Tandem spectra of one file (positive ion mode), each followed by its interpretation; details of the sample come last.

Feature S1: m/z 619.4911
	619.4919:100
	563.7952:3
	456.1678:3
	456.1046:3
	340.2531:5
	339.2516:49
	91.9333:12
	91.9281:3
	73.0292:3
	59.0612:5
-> Best ion formula, uncertain: C33H67N2O8+. Another ion of the same compound would help confirm this. Estimated probability 0.55. RT 8.3 min.

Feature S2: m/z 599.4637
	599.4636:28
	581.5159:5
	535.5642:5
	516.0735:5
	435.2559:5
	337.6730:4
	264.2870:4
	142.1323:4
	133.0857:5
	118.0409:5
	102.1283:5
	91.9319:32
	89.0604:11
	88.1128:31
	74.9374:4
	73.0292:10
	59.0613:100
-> Fragments with one fitting formula: 89.0604 C4H9O2+, 88.1128 C5H14N+, 73.0292 C3H5O2+, 59.0613 C2H7N2+. RT 8.3 min.

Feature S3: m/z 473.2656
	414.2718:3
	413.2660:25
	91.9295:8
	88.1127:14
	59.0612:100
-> Fragments with one fitting formula: 88.1127 C5H14N+, 59.0612 C2H7N2+. RT 8.3 min.

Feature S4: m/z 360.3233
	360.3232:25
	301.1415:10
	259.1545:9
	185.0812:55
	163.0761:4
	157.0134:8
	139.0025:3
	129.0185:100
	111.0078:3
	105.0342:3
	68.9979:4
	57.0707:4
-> Ion formula C22H43NNaO+; adduct and structure open. Another ion of the same compound would help confirm this. RT 8.4 min.

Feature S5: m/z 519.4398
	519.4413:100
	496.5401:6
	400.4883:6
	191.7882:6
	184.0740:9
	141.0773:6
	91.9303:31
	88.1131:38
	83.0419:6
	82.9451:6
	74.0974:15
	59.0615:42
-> Ion formula C31H60NaO4+; adduct and structure open. Another ion of the same compound would help confirm this. Much of the strong signal is not assigned to this ion. RT 8.4 min.

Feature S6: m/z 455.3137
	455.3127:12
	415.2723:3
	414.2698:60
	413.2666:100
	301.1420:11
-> Losses from the precursor: C3H6 to 413.2666. Fragments: 413.2666 C24H38NaO4+, 301.1420 C16H22NaO4+. Best ion formula, uncertain: C27H44NaO4+. Estimated probability 0.58. RT 8.4 min.
Candidates for C27H44O4 [M+Na]+, with the chance of each: 1-O-hexadecyl 2-O-propan-2-yl benzene-1,2-dicarboxylate, CCCCCCCCCCCCCCCCOC(=O)c1ccccc1C(=O)OC(C)C: 0.29 | not listed: 0.71

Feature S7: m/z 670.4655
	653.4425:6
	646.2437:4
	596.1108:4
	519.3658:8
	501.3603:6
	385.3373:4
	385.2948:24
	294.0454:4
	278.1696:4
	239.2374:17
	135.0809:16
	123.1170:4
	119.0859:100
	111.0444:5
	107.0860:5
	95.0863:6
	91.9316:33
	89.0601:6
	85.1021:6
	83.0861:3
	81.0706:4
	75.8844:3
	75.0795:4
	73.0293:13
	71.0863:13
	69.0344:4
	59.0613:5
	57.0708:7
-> Fragments: 385.2948 C22H41O5+, 239.2374 C16H31O+, 135.0809 C9H11O+, 119.0859 C9H11+, 73.0293 C3H5O2+, 71.0863 C5H11+. Ion C40H64NO7+, likely [M+NH4]+ of C40H60O7; structure open. Estimated probability 0.79. RT 8.5 min.

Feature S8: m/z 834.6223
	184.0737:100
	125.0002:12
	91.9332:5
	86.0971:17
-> Main product ions: 125.0002 C2H6O4P+, 86.0971 C5H12N+. Tentatively the lipid PC 37:1;O2 (C45H88NO10P, [M+H]+). Estimated probability 0.50. RT 8.5 min.

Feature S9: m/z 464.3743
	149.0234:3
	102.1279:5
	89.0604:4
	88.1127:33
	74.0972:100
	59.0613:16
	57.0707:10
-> Best ion formula, uncertain: C28H50NO4+. This scan alone may not settle the call. Estimated probability 0.79. RT 8.5 min.

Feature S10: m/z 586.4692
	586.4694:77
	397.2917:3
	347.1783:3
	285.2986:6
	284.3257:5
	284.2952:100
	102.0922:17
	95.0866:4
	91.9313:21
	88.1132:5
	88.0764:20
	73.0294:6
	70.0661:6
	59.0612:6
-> Fragments with one fitting formula: 88.0764 C4H10NO+, 73.0294 C3H5O2+, 70.0661 C4H8N+, 59.0612 C2H7N2+. RT 8.5 min.

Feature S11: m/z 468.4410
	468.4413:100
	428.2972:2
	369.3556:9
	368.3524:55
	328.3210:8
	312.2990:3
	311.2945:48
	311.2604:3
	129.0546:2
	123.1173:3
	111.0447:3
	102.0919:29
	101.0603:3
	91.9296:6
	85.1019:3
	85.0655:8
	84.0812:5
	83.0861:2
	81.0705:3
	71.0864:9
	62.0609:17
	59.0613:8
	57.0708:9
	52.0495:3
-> Tentatively CCCCCCCCCCCCCCCCCC(=O)OCCN1C(C)(C)CC(O)CC1(C)C or a related isomer (C29H57NO3, [M+H]+). Estimated probability 0.70. RT 8.6 min.
Candidates for C29H57NO3 [M+H]+, with the chance of each: CCCCCCCCCCCCCCCCCC(=O)OCCN1C(C)(C)CC(O)CC1(C)C: 0.70 | not listed: 0.30

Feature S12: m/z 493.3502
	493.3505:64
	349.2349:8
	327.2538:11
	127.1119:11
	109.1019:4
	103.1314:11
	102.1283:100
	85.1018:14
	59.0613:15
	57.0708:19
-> Ion formula C27H50NaO6+; adduct and structure open. Much of the strong signal is not assigned to this ion. RT 8.6 min.

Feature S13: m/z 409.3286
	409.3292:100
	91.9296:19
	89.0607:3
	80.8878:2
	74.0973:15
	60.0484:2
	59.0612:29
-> Fragments with one fitting formula: 89.0607 C4H9O2+, 74.0973 C4H12N+, 59.0612 C2H7N2+. RT 8.7 min.

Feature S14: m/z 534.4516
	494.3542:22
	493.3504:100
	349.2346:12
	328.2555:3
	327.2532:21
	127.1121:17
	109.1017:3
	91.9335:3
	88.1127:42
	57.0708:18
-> Fragments with one fitting formula: 88.1127 C5H14N+, 57.0708 C4H9+. RT 8.7 min.

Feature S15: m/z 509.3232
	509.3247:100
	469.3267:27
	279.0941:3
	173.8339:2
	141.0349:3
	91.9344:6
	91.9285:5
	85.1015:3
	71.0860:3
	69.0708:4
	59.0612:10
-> Best ion formula, uncertain: C27H50KO6+. Another ion of the same compound would help confirm this. RT 8.7 min.

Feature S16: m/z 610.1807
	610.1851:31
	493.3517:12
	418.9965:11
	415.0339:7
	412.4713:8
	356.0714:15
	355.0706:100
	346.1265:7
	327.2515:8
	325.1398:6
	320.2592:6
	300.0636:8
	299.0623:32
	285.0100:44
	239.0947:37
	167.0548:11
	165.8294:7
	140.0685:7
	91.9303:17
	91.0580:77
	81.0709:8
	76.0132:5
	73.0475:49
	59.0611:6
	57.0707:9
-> Likely siloxane background ion. Estimated probability 0.95. RT 8.7 min.

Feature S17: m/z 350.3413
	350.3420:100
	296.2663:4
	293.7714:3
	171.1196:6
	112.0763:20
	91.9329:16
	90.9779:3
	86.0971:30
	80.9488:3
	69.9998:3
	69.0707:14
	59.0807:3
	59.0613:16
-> Ion C23H44NO+, likely [M+H]+ of C23H43NO; structure open. Estimated probability 0.84. RT 8.8 min.

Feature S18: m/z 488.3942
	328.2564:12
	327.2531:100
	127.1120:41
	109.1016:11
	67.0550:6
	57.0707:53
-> Assigned ions: 327.2531 C19H35O4+, 127.1120 C8H15O+, 109.1016 C8H13+, 57.0707 C4H9+. Best ion formula, uncertain: C27H54NO6+. RT 8.9 min.

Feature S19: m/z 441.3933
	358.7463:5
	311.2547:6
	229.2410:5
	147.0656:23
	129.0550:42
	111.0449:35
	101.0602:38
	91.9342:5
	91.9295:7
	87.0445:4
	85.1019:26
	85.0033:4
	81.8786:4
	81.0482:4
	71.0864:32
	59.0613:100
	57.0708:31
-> Peaks explained: 129.0550 C6H9O3+, 101.0602 C5H9O2+. Ion C27H53O4+, likely [M+H]+ of C27H52O4; structure open. Estimated probability 0.89. RT 8.9 min.
Candidates for C27H52O4 [M+H]+, with the chance of each: CCCCCCCCCCCCCOC(=O)CCCCC(=O)OCCCCCCCC (in silico): 0.14 | not listed: 0.86

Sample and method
Sample origin: Homo sapiens
MS platform: Q-Exactive
Preparation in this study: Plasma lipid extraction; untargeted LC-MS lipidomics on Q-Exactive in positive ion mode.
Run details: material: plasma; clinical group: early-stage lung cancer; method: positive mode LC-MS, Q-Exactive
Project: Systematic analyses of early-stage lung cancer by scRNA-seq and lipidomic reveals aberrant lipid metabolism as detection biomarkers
